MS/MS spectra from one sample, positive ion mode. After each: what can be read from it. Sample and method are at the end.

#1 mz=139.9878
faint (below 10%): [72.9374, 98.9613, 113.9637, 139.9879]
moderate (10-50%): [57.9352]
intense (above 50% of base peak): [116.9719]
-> Reads as inorganic or metal-containing ion. A better scan would help confirm this. (p = 0.78). Retention 548 s.

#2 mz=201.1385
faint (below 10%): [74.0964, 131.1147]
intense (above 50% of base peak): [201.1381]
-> C13H17N2+; most likely C13H16N2 as [M+H]+. No structure assigned. A better scan would help confirm this. (p = 0.85). Retention 548 s.
Peak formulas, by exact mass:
  74.0964 C4H12N+ (loss of C9H5N)
  201.1381 C13H17N2+ (precursor)

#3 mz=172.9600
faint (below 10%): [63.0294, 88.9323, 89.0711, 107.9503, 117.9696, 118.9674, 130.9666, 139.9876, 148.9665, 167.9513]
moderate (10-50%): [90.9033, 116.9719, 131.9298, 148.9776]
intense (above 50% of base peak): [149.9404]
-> Reads as inorganic or metal-containing ion. (p = 0.80). Retention 551 s.

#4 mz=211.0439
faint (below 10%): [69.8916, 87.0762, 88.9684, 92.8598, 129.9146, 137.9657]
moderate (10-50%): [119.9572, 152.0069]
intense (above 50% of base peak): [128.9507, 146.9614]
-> Reads as inorganic or metal-containing ion. (p = 0.80). Retention 552 s.

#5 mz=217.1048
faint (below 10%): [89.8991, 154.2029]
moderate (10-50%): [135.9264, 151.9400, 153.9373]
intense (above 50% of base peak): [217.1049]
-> Reads as inorganic or metal-containing ion. A better scan would help confirm this. (p = 0.78). Retention 552 s.

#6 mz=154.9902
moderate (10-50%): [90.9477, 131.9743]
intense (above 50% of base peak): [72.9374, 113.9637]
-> Reads as inorganic or metal-containing ion. (p = 0.80). Retention 553 s.

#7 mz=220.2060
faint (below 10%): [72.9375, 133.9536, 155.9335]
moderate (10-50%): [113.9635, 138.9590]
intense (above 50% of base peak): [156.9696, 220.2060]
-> Reads as inorganic or metal-containing ion. (p = 0.80). Retention 554 s.

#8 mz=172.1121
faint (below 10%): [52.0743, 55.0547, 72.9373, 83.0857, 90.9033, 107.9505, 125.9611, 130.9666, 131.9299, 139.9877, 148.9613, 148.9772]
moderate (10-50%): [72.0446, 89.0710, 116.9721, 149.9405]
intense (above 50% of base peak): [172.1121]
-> Tentative composition C12H14N+. This ion alone may not settle the call. Retention 555 s.

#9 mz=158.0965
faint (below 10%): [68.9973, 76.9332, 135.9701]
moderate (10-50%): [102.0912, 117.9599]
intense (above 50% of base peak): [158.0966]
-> Reads as inorganic or metal-containing ion. A better scan would help confirm this. (p = 0.78). Retention 557 s.

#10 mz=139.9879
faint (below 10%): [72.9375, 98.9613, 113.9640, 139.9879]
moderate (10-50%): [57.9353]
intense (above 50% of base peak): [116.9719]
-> Reads as inorganic or metal-containing ion. (p = 0.80). Retention 558 s.

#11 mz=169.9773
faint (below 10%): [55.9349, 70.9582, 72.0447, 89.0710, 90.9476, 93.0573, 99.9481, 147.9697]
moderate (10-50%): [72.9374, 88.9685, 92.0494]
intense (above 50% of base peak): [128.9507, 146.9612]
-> Reads as inorganic or metal-containing ion. (p = 0.80). Retention 559 s.

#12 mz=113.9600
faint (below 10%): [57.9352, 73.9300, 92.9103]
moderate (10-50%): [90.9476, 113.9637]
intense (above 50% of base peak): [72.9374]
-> Reads as inorganic or metal-containing ion. (p = 0.80). Retention 562 s.

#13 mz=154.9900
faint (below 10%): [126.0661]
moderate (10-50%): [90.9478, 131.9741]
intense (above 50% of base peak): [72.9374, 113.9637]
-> Reads as inorganic or metal-containing ion. (p = 0.80). Retention 563 s.

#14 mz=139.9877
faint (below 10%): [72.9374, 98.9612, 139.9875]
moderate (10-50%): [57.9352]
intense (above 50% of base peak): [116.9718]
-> Reads as inorganic or metal-containing ion. (p = 0.80). Retention 568 s.

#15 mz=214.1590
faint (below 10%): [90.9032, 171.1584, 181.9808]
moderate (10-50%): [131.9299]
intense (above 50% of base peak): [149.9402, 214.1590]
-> Reads as inorganic or metal-containing ion. (p = 0.80). Retention 569 s.

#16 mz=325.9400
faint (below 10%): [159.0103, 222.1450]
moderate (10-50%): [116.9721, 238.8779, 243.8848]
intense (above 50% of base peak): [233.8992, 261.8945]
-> Reads as inorganic or metal-containing ion. (p = 0.80). Retention 571 s.

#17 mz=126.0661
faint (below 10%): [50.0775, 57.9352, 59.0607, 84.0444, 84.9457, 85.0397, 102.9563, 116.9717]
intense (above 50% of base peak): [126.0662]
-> C5H8N3O+; most likely C5H7N3O as [M+H]+. No structure assigned. Retention 572 s.

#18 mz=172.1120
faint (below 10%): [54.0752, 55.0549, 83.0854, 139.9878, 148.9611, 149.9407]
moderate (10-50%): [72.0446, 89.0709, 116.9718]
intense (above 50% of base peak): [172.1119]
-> Tentative composition C12H14N+. This ion alone may not settle the call. Retention 575 s.

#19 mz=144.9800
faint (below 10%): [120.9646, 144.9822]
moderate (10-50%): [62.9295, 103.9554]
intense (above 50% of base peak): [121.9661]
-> Reads as inorganic or metal-containing ion. A better scan would help confirm this. (p = 0.78). Retention 576 s.

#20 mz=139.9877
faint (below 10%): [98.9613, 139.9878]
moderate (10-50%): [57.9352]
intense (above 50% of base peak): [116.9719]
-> Reads as inorganic or metal-containing ion. (p = 0.80). Retention 579 s.

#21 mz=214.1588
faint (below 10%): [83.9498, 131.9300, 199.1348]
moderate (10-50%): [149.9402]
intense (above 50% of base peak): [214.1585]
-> Reads as inorganic or metal-containing ion. A better scan would help confirm this. (p = 0.78). Retention 580 s.

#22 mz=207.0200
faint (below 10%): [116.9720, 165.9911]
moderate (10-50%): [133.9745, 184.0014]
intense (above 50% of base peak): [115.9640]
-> Reads as inorganic or metal-containing ion. A better scan would help confirm this. (p = 0.78). Retention 581 s.

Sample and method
Sample origin: Rattus
Acquired on: Q Exactive
Preparation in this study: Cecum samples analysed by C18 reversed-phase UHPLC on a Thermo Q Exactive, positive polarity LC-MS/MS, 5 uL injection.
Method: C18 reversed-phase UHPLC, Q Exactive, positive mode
Material: cecum
Data set: SEED - Rat Cecum
Repository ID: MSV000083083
